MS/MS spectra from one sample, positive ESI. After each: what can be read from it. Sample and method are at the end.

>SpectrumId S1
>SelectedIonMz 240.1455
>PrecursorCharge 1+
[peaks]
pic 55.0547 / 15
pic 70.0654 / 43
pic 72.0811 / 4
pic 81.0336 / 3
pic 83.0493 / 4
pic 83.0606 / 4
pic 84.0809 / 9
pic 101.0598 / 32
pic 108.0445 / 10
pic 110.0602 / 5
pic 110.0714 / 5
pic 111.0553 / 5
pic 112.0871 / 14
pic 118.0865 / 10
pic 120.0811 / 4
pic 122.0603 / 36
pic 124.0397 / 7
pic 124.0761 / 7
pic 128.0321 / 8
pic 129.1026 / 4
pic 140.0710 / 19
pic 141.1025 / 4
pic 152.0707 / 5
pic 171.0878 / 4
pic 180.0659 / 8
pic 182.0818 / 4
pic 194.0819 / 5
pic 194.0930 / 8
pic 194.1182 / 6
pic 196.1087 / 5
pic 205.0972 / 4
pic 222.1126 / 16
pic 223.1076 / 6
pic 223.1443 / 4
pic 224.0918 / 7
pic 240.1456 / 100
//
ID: Formula candidates: C10H18N5O2+ (score 0.57, explains 75%). Under C10H18N5O2+: assigned ions: 196.1087 C9H14N3O2+, 194.0930 C9H12N3O2+, 171.0878 C6H11N4O2+, 152.0707 C8H10NO2+, 141.1025 C7H13N2O+, 140.0710 C7H10NO2+, 129.1026 C6H13N2O+, 124.0761 C7H10NO+, 124.0397 C6H6NO2+, 122.0603 C7H8NO+, 120.0811 C8H10N+, 118.0865 C5H12NO2+, 112.0871 C5H10N3+, 111.0553 C5H7N2O+, 110.0714 C5H8N3+, 110.0602 C6H8NO+, 108.0445 C6H6NO+, 101.0598 C5H9O2+, 84.0809 C5H10N+, 83.0606 C4H7N2+, 83.0493 C5H7O+, 81.0336 C5H5O+, 72.0811 C4H10N+, 70.0654 C4H8N+, 55.0547 C4H7+. tR 30 s.

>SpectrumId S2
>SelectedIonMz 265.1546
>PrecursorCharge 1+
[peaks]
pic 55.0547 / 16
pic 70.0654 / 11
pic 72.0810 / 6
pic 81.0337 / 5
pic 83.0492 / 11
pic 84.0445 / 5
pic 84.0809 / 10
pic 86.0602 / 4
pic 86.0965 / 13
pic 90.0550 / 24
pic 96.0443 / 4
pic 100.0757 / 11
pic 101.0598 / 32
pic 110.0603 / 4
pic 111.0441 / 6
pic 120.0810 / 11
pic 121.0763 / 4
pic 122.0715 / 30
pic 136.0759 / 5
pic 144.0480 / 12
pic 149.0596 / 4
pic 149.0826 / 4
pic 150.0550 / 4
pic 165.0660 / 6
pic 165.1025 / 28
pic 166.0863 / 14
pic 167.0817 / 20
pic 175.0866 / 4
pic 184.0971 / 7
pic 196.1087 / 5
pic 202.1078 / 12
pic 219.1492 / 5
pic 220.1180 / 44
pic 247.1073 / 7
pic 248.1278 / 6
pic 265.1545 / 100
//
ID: Tentative composition C14H21N2O3+. A better scan would help confirm this. Estimated probability 0.89. tR 35 s.
Assigned peaks: 265.1545 C14H21N2O3+ (precursor); 248.1278 C14H18NO3+ (loss of NH3); 219.1492 C13H19N2O+ (loss of CH2O2); 196.1087 C11H16O3+•; 184.0971 C9H14NO3+ (loss of C5H7N); 175.0866 C10H11N2O+ (loss of C4H10O2); 167.0817 C8H11N2O2+ (loss of C6H10O); 166.0863 C9H12NO2+ (loss of C5H9NO); 165.1025 C9H13N2O+; 165.0660 C8H9N2O2+; 150.0550 C8H8NO2+; 149.0596 C9H9O2+; 136.0759 C8H10NO+; 121.0763 C7H9N2+; 120.0810 C8H10N+; 111.0441 C6H7O2+; 110.0603 C6H8NO+; 101.0598 C5H9O2+; 100.0757 C5H10NO+; 96.0443 C5H6NO+; 90.0550 C3H8NO2+; 86.0965 C5H12N+; 86.0602 C4H8NO+; 84.0809 C5H10N+; 84.0445 C4H6NO+; 83.0492 C5H7O+; 81.0337 C5H5O+; 72.0810 C4H10N+; 70.0654 C4H8N+; 55.0547 C4H7+

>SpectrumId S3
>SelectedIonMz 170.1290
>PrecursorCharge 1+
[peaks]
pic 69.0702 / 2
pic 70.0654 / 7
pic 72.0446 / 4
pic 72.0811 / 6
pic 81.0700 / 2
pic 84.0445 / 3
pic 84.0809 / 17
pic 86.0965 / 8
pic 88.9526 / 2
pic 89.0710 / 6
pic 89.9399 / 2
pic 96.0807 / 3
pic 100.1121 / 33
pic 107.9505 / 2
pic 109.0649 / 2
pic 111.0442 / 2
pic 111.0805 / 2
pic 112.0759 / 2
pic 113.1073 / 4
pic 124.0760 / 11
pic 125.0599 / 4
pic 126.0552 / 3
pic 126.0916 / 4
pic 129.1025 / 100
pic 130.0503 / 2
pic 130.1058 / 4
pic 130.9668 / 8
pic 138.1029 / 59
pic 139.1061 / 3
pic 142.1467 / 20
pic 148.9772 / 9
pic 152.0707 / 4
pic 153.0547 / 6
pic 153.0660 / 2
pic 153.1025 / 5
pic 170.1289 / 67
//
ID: Tentative composition C8H16N3O+. Estimated probability 0.77. tR 37 s.
Assigned peaks: 170.1289 C8H16N3O+ (precursor); 153.1025 C8H13N2O+ (loss of NH3); 138.1029 C7H12N3+ (loss of CH4O); 129.1025 C6H13N2O+ (loss of C2H3N); 126.0916 C7H12NO+ (loss of CH4N2); 124.0760 C7H10NO+ (loss of CH6N2); 113.1073 C6H13N2+ (loss of C2H3NO); 100.1121 C6H14N+ (loss of C2H2N2O); 89.0710 C3H9N2O+ (loss of C5H7N); 86.0965 C5H12N+ (loss of C3H4N2O); 84.0809 C5H10N+ (loss of C3H6N2O); 72.0811 C4H10N+ (loss of C4H6N2O); 72.0446 C3H6NO+ (loss of C5H10N2); 70.0654 C4H8N+

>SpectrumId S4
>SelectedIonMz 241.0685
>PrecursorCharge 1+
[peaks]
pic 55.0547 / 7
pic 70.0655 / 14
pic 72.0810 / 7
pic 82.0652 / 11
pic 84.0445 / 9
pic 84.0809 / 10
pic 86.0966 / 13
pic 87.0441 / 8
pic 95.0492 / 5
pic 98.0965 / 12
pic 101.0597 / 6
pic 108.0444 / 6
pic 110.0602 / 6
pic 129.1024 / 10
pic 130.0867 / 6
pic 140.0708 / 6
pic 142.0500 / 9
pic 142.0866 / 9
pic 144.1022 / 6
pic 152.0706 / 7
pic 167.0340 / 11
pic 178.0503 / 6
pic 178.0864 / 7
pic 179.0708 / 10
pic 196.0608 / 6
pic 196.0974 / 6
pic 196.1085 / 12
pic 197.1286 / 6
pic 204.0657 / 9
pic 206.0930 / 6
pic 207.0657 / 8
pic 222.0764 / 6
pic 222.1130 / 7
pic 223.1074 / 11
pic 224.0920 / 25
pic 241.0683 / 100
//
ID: By mass alone: 110.0602 C6H8NO+, 108.0444 C6H6NO+, 101.0597 C5H9O2+, 95.0492 C6H7O+, 87.0441 C4H7O2+, 84.0445 C4H6NO+, 82.0652 C5H8N+, 70.0655 C4H8N+, 55.0547 C4H7+. tR 42 s.

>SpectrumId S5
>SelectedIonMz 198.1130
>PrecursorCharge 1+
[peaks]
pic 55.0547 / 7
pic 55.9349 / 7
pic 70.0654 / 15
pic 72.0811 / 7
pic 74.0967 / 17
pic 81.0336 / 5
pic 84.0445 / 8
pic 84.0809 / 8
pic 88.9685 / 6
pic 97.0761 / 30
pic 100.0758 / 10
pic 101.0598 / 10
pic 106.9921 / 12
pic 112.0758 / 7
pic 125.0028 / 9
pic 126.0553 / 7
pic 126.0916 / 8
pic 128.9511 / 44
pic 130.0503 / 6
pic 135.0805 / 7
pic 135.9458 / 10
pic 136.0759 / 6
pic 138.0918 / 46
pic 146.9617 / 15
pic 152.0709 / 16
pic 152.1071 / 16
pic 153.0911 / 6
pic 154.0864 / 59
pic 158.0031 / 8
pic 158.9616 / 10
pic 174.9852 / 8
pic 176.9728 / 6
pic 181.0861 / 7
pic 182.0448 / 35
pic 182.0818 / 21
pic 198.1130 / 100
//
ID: Tentative composition C10H16NO3+. Another ion of the same compound would help confirm this. Estimated probability 0.60. tR 44 s.
Assigned peaks: 198.1130 C10H16NO3+ (precursor); 182.0818 C9H12NO3+ (loss of CH4); 181.0861 C10H13O3+ (loss of NH3); 154.0864 C8H12NO2+ (loss of C2H4O); 153.0911 C9H13O2+ (loss of CH3NO); 152.1071 C9H14NO+ (loss of CH2O2); 152.0709 C8H10NO2+ (loss of C2H6O); 138.0918 C8H12NO+ (loss of C2H4O2); 136.0759 C8H10NO+ (loss of C2H6O2); 135.0805 C9H11O+ (loss of CH5NO2); 130.0503 C5H8NO3+ (loss of C5H8); 126.0916 C7H12NO+ (loss of C3H4O2); 126.0553 C6H8NO2+ (loss of C4H8O); 112.0758 C6H10NO+ (loss of C4H6O2); 101.0598 C5H9O2+ (loss of C5H7NO); 100.0758 C5H10NO+ (loss of C5H6O2); 84.0809 C5H10N+; 84.0445 C4H6NO+; 81.0336 C5H5O+; 74.0967 C4H12N+; 72.0811 C4H10N+; 70.0654 C4H8N+; 55.0547 C4H7+

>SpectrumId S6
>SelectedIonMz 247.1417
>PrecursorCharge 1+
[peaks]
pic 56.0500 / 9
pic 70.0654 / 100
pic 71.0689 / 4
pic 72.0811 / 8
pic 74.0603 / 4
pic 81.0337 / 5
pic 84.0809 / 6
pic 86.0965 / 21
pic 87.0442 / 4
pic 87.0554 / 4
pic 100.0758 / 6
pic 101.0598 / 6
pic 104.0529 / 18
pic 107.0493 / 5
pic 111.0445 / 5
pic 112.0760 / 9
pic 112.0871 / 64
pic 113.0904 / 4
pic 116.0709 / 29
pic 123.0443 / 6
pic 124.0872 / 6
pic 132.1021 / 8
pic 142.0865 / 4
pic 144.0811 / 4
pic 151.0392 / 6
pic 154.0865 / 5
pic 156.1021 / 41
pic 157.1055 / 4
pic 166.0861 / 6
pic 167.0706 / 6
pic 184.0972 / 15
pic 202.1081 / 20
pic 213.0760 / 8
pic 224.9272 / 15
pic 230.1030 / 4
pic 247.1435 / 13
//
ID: By mass alone: 156.1021 C8H14NO2+, 132.1021 C6H14NO2+, 124.0872 C6H10N3+, 123.0443 C7H7O2+, 116.0709 C5H10NO2+, 112.0871 C5H10N3+, 112.0760 C6H10NO+, 111.0445 C6H7O2+, 101.0598 C5H9O2+, 100.0758 C5H10NO+, 86.0965 C5H12N+, 84.0809 C5H10N+, 72.0811 C4H10N+, 70.0654 C4H8N+, 56.0500 C3H6N+. tR 46 s.

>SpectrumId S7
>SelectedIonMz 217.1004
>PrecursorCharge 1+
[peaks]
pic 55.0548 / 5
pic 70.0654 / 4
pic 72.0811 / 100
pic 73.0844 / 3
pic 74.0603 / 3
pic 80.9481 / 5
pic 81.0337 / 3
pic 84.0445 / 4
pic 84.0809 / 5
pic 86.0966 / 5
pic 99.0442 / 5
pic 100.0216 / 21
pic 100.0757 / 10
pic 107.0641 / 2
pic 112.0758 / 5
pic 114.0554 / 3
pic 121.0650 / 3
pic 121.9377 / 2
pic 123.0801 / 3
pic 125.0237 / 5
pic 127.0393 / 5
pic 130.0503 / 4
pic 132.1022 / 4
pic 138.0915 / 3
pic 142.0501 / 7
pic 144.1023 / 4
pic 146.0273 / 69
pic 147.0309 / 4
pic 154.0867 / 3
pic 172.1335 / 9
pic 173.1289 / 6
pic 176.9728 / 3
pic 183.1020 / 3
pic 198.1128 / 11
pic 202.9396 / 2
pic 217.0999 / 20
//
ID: Likely formula C9H16N2O2S ([M+H]+, ion C9H17N2O2S+). Class: Carboxylic acids and derivatives. Estimated probability 0.71. tR 60 s.
Assigned peaks: 217.0999 C9H17N2O2S+ (precursor); 173.1289 C8H17N2O2+ (loss of CS); 146.0273 C5H8NO2S+ (loss of C4H9N); 112.0758 C6H10NO+; 100.0757 C5H10NO+; 100.0216 C4H6NS+; 99.0442 C5H7O2+; 86.0966 C5H12N+; 84.0809 C5H10N+; 84.0445 C4H6NO+; 72.0811 C4H10N+; 70.0654 C4H8N+; 55.0548 C4H7+

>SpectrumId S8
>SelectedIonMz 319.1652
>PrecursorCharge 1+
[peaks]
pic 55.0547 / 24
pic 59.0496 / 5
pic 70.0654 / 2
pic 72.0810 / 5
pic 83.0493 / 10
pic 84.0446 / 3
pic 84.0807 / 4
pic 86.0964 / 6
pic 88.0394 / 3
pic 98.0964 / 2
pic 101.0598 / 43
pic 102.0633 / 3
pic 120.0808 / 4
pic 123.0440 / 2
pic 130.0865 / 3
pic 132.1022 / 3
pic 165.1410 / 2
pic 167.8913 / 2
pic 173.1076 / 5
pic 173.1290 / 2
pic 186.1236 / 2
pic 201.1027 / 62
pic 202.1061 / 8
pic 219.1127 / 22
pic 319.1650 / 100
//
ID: Tentative composition C17H23N2O4+. Another ion of the same compound would help confirm this. Estimated probability 0.80. tR 66 s.
Assigned peaks: 319.1650 C17H23N2O4+ (precursor); 219.1127 C12H15N2O2+; 201.1027 C12H13N2O+; 173.1076 C11H13N2+; 132.1022 C6H14NO2+; 130.0865 C6H12NO2+; 120.0808 C8H10N+; 101.0598 C5H9O2+; 88.0394 C3H6NO2+; 86.0964 C5H12N+; 84.0807 C5H10N+; 84.0446 C4H6NO+; 83.0493 C5H7O+; 72.0810 C4H10N+; 59.0496 C3H7O+; 55.0547 C4H7+

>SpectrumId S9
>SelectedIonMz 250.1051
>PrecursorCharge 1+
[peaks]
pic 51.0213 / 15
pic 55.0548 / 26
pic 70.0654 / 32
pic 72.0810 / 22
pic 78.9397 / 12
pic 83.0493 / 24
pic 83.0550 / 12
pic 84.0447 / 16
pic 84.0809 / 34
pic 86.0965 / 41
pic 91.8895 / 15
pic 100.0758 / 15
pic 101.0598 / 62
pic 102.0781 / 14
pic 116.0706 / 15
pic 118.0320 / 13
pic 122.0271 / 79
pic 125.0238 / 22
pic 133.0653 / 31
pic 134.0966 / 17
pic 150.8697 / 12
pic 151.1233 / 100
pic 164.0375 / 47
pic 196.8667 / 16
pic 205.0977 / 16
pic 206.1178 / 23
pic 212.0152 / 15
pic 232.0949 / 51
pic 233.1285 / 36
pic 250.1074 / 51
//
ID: Precursor loses H2O to 232.0949. By mass alone: 134.0966 C9H12N+, 125.0238 C6H5O3+, 116.0706 C5H10NO2+, 101.0598 C5H9O2+, 100.0758 C5H10NO+, 86.0965 C5H12N+, 84.0809 C5H10N+, 84.0447 C4H6NO+, 83.0493 C5H7O+, 72.0810 C4H10N+, 70.0654 C4H8N+, 55.0548 C4H7+. tR 120 s.

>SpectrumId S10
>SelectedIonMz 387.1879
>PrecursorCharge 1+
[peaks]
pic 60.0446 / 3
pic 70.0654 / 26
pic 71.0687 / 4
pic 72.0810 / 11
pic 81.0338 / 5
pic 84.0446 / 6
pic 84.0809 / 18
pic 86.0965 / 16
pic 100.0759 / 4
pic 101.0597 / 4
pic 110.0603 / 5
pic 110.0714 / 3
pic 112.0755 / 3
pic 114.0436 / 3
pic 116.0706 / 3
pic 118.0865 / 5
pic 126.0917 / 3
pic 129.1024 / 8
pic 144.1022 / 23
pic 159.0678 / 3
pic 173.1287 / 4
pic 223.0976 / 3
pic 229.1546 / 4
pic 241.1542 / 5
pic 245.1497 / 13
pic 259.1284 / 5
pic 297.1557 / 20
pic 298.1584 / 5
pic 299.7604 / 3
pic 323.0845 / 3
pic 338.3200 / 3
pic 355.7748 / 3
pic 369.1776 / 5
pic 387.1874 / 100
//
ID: Tentative composition C16H27N4O7+. Estimated probability 0.81. tR 121 s.
Assigned peaks: 387.1874 C16H27N4O7+ (precursor); 369.1776 C16H25N4O6+ (loss of H2O); 297.1557 C13H21N4O4+ (loss of C3H6O3); 259.1284 C11H19N2O5+; 245.1497 C11H21N2O4+; 241.1542 C12H21N2O3+; 229.1546 C11H21N2O3+; 173.1287 C8H17N2O2+; 159.0678 C10H9NO+•; 144.1022 C7H14NO2+; 129.1024 C6H13N2O+; 126.0917 C7H12NO+; 118.0865 C5H12NO2+; 116.0706 C5H10NO2+; 112.0755 C6H10NO+; 110.0714 C5H8N3+; 110.0603 C6H8NO+; 101.0597 C5H9O2+; 100.0759 C5H10NO+; 86.0965 C5H12N+; 84.0809 C5H10N+; 84.0446 C4H6NO+; 81.0338 C5H5O+; 72.0810 C4H10N+; 70.0654 C4H8N+; 60.0446 C2H6NO+

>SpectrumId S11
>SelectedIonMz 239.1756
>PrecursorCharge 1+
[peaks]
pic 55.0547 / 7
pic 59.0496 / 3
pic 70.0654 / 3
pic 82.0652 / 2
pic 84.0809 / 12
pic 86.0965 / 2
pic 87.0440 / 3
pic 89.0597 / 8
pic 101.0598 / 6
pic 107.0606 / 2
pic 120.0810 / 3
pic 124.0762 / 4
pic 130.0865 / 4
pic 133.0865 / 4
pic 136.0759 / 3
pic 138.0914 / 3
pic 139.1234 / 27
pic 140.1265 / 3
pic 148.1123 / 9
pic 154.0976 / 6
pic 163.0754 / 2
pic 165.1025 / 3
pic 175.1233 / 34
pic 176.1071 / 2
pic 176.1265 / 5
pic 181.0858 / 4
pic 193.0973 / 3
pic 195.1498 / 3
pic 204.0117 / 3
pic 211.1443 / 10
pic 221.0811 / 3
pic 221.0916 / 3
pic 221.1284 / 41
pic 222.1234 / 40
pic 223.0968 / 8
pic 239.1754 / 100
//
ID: Tentative composition C13H23N2O2+. Another ion of the same compound would help confirm this. Estimated probability 0.61. tR 132 s.
Assigned peaks: 239.1754 C13H23N2O2+ (precursor); 211.1443 C11H19N2O2+ (loss of C2H4); 195.1498 C11H19N2O+ (loss of C2H4O); 176.1071 C11H14NO+ (loss of C2H9NO); 175.1233 C11H15N2+ (loss of C2H8O2); 165.1025 C9H13N2O+ (loss of C4H10O); 148.1123 C10H14N+ (loss of C3H9NO2); 139.1234 C8H15N2+; 138.0914 C8H12NO+; 136.0759 C8H10NO+; 130.0865 C6H12NO2+; 124.0762 C7H10NO+; 120.0810 C8H10N+; 107.0606 C6H7N2+; 101.0598 C5H9O2+; 87.0440 C4H7O2+; 86.0965 C5H12N+; 84.0809 C5H10N+; 82.0652 C5H8N+; 70.0654 C4H8N+; 59.0496 C3H7O+; 55.0547 C4H7+

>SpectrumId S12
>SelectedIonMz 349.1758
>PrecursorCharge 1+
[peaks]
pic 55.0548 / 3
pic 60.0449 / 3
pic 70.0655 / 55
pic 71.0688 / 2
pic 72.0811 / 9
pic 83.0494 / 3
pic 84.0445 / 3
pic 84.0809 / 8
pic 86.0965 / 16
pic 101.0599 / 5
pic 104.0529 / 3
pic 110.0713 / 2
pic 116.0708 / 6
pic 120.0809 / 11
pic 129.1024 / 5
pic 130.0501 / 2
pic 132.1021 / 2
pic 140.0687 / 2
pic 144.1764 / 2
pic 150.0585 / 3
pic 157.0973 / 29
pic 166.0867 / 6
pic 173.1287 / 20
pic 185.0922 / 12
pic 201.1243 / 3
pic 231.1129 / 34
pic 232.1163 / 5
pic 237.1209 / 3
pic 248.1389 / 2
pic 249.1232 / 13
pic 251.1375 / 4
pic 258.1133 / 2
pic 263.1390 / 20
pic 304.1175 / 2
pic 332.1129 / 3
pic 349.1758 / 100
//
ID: Tentative composition C18H25N2O5+. Estimated probability 0.81. tR 133 s.
Assigned peaks: 349.1758 C18H25N2O5+ (precursor); 304.1175 C16H18NO5+ (loss of C2H7N); 263.1390 C14H19N2O3+ (loss of C4H6O2); 258.1133 C15H16NO3+ (loss of C3H9NO2); 249.1232 C13H17N2O3+; 231.1129 C13H15N2O2+; 201.1243 C9H17N2O3+; 185.0922 C8H13N2O3+; 173.1287 C8H17N2O2+; 166.0867 C9H12NO2+; 157.0973 C7H13N2O2+; 132.1021 C6H14NO2+; 130.0501 C5H8NO3+; 129.1024 C6H13N2O+; 120.0809 C8H10N+; 116.0708 C5H10NO2+; 101.0599 C5H9O2+; 86.0965 C5H12N+; 84.0809 C5H10N+; 84.0445 C4H6NO+; 83.0494 C5H7O+; 72.0811 C4H10N+; 70.0655 C4H8N+; 60.0449 C2H6NO+; 55.0548 C4H7+

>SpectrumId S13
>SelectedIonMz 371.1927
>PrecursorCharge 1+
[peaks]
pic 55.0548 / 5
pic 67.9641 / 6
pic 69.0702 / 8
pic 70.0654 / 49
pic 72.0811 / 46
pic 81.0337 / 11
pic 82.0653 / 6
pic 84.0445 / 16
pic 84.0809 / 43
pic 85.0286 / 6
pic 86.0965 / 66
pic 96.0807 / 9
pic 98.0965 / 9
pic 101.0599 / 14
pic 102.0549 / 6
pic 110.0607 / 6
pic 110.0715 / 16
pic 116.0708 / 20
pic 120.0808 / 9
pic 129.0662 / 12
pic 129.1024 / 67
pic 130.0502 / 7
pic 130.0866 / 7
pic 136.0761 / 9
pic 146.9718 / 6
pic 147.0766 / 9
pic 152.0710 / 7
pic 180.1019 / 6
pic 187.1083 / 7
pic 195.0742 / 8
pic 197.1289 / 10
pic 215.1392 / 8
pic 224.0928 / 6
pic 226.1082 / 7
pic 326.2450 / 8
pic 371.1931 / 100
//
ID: Formula candidates: C16H27N4O6+ (score 0.49, explains 97%). By mass alone: 152.0710 C8H10NO2+, 147.0766 C5H11N2O3+, 136.0761 C8H10NO+, 130.0866 C6H12NO2+, 130.0502 C5H8NO3+, 129.1024 C6H13N2O+, 129.0662 C5H9N2O2+, 120.0808 C8H10N+, 116.0708 C5H10NO2+, 110.0715 C5H8N3+, 110.0607 C6H8NO+, 102.0549 C4H8NO2+, 101.0599 C5H9O2+, 98.0965 C6H12N+, 96.0807 C6H10N+, 86.0965 C5H12N+, 85.0286 C4H5O2+, 84.0809 C5H10N+, 84.0445 C4H6NO+, 82.0653 C5H8N+, 81.0337 C5H5O+, 72.0811 C4H10N+, 70.0654 C4H8N+, 69.0702 C5H9+, 55.0548 C4H7+. tR 134 s.

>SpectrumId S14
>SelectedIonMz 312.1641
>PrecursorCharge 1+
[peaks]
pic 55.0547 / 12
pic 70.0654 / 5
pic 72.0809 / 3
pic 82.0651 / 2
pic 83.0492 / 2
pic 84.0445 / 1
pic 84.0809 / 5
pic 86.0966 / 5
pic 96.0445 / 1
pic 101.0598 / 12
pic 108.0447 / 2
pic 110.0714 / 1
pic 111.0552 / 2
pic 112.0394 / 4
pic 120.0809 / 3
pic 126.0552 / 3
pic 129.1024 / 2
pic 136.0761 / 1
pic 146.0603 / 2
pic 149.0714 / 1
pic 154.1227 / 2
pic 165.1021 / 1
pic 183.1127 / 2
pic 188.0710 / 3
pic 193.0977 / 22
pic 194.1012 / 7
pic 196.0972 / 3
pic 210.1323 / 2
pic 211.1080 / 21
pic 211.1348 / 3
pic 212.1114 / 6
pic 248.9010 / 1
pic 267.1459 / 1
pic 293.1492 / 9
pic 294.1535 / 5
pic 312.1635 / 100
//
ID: Precursor loses H2O to 294.1535. By mass alone: 154.1227 C9H16NO+, 136.0761 C8H10NO+, 129.1024 C6H13N2O+, 126.0552 C6H8NO2+, 120.0809 C8H10N+, 112.0394 C5H6NO2+, 111.0552 C5H7N2O+, 110.0714 C5H8N3+, 108.0447 C6H6NO+, 101.0598 C5H9O2+, 96.0445 C5H6NO+, 86.0966 C5H12N+, 84.0809 C5H10N+, 84.0445 C4H6NO+, 83.0492 C5H7O+, 82.0651 C5H8N+, 72.0809 C4H10N+, 70.0654 C4H8N+, 55.0547 C4H7+. tR 138 s.

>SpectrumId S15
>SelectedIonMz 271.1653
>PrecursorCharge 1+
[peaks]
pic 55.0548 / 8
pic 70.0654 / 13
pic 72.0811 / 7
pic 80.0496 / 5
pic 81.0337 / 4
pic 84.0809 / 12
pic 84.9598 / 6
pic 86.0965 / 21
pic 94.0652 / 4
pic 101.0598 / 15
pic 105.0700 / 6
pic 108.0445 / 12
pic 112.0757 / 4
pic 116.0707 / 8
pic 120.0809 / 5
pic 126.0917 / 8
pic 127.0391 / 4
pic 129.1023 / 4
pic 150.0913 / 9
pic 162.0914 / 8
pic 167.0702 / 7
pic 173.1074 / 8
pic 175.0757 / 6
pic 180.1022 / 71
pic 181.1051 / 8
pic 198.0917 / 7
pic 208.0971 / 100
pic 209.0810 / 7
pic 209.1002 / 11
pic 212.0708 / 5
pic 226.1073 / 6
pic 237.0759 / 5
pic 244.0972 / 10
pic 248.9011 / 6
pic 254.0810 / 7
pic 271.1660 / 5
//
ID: Tentative composition C13H23N2O4+. Estimated probability 0.51. tR 154 s.
Assigned peaks: 271.1660 C13H23N2O4+ (precursor); 226.1073 C11H16NO4+ (loss of C2H7N); 208.0971 C11H14NO3+ (loss of C2H9NO); 180.1022 C10H14NO2+ (loss of C3H9NO2); 175.0757 C11H11O2+ (loss of C2H12N2O2); 173.1074 C11H13N2+ (loss of C2H10O4); 167.0702 C9H11O3+; 162.0914 C10H12NO+; 150.0913 C9H12NO+; 129.1023 C6H13N2O+; 127.0391 C6H7O3+; 126.0917 C7H12NO+; 120.0809 C8H10N+; 116.0707 C5H10NO2+; 108.0445 C6H6NO+; 105.0700 C8H9+; 101.0598 C5H9O2+; 94.0652 C6H8N+; 86.0965 C5H12N+; 84.0809 C5H10N+; 81.0337 C5H5O+; 80.0496 C5H6N+; 72.0811 C4H10N+; 70.0654 C4H8N+; 55.0548 C4H7+

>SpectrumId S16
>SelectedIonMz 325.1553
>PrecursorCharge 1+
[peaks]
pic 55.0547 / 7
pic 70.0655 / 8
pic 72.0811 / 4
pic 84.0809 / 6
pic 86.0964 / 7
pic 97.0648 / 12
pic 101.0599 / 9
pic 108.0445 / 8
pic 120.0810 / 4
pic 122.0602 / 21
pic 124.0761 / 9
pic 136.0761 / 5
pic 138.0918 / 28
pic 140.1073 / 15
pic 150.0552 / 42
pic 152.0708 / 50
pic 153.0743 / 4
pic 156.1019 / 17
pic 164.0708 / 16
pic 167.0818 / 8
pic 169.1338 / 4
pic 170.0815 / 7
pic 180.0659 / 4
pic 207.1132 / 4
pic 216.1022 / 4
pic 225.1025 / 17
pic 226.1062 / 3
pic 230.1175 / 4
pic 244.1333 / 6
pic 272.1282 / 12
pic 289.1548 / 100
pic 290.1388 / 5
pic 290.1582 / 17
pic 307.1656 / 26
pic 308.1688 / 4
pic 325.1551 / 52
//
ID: Formula candidates: C19H21N2O3+ (score 0.20, explains 89%). By mass alone: 167.0818 C8H11N2O2+, 156.1019 C8H14NO2+, 152.0708 C8H10NO2+, 140.1073 C8H14NO+, 138.0918 C8H12NO+, 136.0761 C8H10NO+, 124.0761 C7H10NO+, 122.0602 C7H8NO+, 108.0445 C6H6NO+, 101.0599 C5H9O2+, 97.0648 C6H9O+, 86.0964 C5H12N+, 84.0809 C5H10N+, 70.0655 C4H8N+, 55.0547 C4H7+. tR 159 s.

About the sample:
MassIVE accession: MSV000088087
